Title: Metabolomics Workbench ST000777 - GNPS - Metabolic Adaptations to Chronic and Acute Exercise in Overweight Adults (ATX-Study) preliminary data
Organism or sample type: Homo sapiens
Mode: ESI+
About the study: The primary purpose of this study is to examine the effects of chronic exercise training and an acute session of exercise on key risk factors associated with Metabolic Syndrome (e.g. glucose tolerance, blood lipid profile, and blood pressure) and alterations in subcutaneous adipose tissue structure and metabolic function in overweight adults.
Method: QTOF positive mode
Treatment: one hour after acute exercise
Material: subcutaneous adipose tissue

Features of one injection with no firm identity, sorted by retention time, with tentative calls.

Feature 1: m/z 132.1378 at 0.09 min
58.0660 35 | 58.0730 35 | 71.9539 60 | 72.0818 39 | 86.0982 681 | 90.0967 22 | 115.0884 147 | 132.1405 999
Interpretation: Small ions: 72.0818 C4H10N+, 58.0660 C3H8N+. Formula: undetermined. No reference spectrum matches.

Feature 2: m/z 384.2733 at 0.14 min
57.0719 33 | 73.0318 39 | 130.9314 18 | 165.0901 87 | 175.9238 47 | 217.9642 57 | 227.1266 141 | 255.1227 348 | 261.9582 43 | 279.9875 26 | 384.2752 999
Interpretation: Formula candidates: C21H38NO5+, score 0.38. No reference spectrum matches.

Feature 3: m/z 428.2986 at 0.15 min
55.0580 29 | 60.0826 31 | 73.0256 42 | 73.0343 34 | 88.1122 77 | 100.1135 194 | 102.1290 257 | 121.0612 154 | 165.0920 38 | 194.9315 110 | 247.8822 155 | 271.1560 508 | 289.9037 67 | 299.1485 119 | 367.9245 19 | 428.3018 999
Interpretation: Small ions: 102.1290 C6H16N+, 88.1122 C5H14N+. Formula: undetermined. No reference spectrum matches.
